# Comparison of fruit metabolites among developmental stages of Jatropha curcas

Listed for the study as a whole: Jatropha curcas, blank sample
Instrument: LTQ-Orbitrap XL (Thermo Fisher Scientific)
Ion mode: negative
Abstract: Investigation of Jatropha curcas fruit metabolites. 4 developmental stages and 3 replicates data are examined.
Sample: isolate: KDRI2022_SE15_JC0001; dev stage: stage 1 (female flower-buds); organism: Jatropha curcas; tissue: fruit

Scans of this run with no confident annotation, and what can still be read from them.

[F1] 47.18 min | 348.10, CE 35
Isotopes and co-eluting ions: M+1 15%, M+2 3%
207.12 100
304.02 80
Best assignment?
Ion formula probably C16H18N3O4S-. A better scan would help confirm this.

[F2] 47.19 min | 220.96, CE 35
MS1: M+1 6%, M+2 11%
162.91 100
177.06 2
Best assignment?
Ion formula C8H5Cl2O3-; adduct and structure open. What was isolated is the M+2 isotope of that ion.

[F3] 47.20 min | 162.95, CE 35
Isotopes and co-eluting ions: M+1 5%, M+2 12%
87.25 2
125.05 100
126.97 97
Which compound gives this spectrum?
Ion formula probably C6H3Cl2O-. What was isolated is the M+2 isotope of that ion.

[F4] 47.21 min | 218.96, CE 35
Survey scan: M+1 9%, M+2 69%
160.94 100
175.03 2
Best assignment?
Ion formula probably C8H5Cl2O3-.

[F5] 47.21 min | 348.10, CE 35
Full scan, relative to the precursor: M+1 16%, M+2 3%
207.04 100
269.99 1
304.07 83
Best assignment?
[M-H]- of C16H19N3O4S; a weak lead is Ampicillin, CC1(C)SC2C(NC(=O)C(N)c3ccccc3)C(=O)N2C1C(=O)O or something close to it. A better scan would help confirm this. (p = 0.68).
Possible structures for C16H19N3O4S [M-H]- (probability): Ampicillin, CC1(C)SC2C(NC(=O)C(N)c3ccccc3)C(=O)N2C1C(=O)O 68%; Penicillin T, CC1(C)SC2C(NC(=O)Cc3ccc(N)cc3)C(=O)N2C1C(=O)O 3%; something else 29%

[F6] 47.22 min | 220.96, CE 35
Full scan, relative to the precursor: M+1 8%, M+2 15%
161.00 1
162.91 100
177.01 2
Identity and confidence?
Ion formula C8H5Cl2O3-; adduct and structure open. What was isolated is the M+2 isotope of that ion.

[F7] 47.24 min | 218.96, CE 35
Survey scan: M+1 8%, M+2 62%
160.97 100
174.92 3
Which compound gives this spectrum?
Ion formula C8H5Cl2O3-; adduct and structure open. A better scan would help confirm this.

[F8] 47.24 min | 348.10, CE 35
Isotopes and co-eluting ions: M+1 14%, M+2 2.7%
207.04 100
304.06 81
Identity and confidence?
[M-H]- of C16H19N3O4S; a weak lead is Ampicillin, CC1(C)SC2C(NC(=O)C(N)c3ccccc3)C(=O)N2C1C(=O)O or something close to it. A better scan would help confirm this. (p = 0.68).
Possible structures for C16H19N3O4S [M-H]- (probability): Ampicillin, CC1(C)SC2C(NC(=O)C(N)c3ccccc3)C(=O)N2C1C(=O)O 68%; Penicillin T, CC1(C)SC2C(NC(=O)Cc3ccc(N)cc3)C(=O)N2C1C(=O)O 3%; something else 29%

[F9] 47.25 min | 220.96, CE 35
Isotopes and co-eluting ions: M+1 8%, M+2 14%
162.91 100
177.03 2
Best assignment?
Ion formula C8H5Cl2O3-; adduct and structure open. What was isolated is the M+2 isotope of that ion.

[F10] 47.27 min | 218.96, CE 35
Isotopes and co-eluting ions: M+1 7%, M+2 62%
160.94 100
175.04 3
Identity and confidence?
Ion formula probably C8H5Cl2O3-. A better scan would help confirm this.

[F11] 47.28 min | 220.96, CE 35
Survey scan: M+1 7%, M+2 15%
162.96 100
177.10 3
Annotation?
Ion formula C8H5Cl2O3-; adduct and structure open. What was isolated is the M+2 isotope of that ion.

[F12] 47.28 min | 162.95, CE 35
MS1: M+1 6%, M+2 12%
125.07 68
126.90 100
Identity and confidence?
Ion formula probably C6H3Cl2O-. What was isolated is the M+2 isotope of that ion.

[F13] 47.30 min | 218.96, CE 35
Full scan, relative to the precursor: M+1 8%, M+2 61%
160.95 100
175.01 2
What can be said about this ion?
Ion formula probably C8H5Cl2O3-. A better scan would help confirm this.

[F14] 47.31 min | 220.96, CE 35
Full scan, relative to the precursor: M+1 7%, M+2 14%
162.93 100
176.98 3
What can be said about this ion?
Ion formula C8H5Cl2O3-; adduct and structure open. What was isolated is the M+2 isotope of that ion.

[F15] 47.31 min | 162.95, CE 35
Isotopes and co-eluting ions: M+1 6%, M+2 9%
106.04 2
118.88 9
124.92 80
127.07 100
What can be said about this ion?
Ion formula probably C6H3Cl2O-. What was isolated is the M+2 isotope of that ion.

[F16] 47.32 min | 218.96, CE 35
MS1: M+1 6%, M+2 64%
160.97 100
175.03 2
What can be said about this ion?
Ion formula probably C8H5Cl2O3-.

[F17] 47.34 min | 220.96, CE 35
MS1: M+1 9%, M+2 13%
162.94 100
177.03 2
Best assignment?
Ion formula probably C8H5Cl2O3-. What was isolated is the M+2 isotope of that ion.

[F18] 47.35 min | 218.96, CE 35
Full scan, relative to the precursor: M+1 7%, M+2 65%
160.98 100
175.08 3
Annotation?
Ion formula probably C8H5Cl2O3-.

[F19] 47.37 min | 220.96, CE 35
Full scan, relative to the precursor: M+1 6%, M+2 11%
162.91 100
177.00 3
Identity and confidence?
Ion formula C8H5Cl2O3-; adduct and structure open. What was isolated is the M+2 isotope of that ion.

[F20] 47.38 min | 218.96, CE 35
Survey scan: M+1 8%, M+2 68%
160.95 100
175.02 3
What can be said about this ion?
Ion formula C8H5Cl2O3-; adduct and structure open.

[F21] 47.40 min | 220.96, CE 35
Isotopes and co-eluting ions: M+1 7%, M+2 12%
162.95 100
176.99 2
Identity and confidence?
Ion formula C8H5Cl2O3-; adduct and structure open. What was isolated is the M+2 isotope of that ion.

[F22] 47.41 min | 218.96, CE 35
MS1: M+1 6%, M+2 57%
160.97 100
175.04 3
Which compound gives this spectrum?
Ion formula probably C8H5Cl2O3-.

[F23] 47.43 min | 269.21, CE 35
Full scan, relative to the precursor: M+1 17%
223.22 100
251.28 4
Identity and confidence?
Ion formula probably C16H29O3-. A better scan would help confirm this.

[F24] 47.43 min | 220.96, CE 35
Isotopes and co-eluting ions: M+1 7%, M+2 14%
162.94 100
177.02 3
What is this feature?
Ion formula probably C8H5Cl2O3-. What was isolated is the M+2 isotope of that ion.

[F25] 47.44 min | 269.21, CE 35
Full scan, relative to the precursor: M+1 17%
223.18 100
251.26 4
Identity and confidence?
Ion formula probably C16H29O3-. A better scan would help confirm this.

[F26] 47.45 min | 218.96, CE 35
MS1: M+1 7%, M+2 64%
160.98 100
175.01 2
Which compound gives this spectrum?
Ion formula probably C8H5Cl2O3-.

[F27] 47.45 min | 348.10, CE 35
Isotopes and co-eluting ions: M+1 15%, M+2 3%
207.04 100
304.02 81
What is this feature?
Ion formula probably C16H18N3O4S-. A better scan would help confirm this.

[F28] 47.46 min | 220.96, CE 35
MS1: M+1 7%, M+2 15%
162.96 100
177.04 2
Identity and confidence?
Ion formula probably C8H5Cl2O3-. What was isolated is the M+2 isotope of that ion.

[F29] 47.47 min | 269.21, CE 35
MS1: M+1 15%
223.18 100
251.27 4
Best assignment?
Ion formula probably C16H29O3-. A better scan would help confirm this.
